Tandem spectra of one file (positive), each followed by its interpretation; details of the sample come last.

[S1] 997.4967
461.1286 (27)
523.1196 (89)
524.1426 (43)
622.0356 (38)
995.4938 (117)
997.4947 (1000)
Composition C48H78NaO20+; not identified further. This ion alone may not settle the call. Retention time: 315 s.

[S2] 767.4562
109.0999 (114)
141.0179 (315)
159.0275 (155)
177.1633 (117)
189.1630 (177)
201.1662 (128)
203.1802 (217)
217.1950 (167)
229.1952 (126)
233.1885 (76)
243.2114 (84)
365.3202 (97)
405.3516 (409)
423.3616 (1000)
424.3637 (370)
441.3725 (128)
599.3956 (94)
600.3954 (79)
Likely Soyasaponin IV, CC1(C)CC(O)C2(C)CCC3(C)C(=CCC4C5(C)CCC(OC6OC(C(=O)O)C(O)C(O)C6OC6OCC(O)C(O)C6O)C(C)(CO)C5CCC43C)C2C1 or a close isomer (C41H66O13, [M+H]+). Confidence 0.80. Retention time: 321 s.
Fragment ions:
  141.0179 = C6H5O4+
  177.1633 = C13H21+
  189.1630 = C14H21+
  203.1802 = C15H23+
  217.1950 = C16H25+
  229.1952 = C17H25+
  243.2114 = C18H27+
  365.3202 = C27H41+
  405.3516 = C30H45+
  423.3616 = C30H47O+
  441.3725 = C30H49O2+
  599.3956 = C36H55O7+

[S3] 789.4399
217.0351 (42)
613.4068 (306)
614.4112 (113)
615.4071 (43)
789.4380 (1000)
Likely formula C41H66O13 ([M+Na]+, ion C41H66NaO13+). Confidence 0.89. Retention time: 321 s.
Candidates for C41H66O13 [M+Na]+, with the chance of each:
  CCC(C)C(=O)OCC12C(O)CC3(C)C(=CCC4C5(C)CCC(OC6OC(C(=O)O)C(O)C(O)C6O)C(C)(CO)C5CCC43C)C1CC(C)(C)C(O)C2O, p=0.22
  Gymnemic acid III, CCC(C)C(=O)OC1C(O)C2(CO)C(O)CC3(C)C(=CCC4C5(C)CCC(OC6OC(C(=O)O)C(O)C(O)C6O)C(C)(CO)C5CCC43C)C2CC1(C)C, p=0.11
  none of these, p=0.67
Fragment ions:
  217.0351 = C8H9O7+
  613.4068 = C35H58NaO7+
  615.4071 = C31H60NaO10+
  789.4380 = C41H66NaO13+ precursor

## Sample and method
Source given for the study: food metagenome
Mass spectrometer: maXis
Preparation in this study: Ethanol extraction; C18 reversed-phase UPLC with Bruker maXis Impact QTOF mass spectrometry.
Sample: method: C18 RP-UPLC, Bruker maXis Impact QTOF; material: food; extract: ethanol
Study: ONR - Human Diet - QTOF
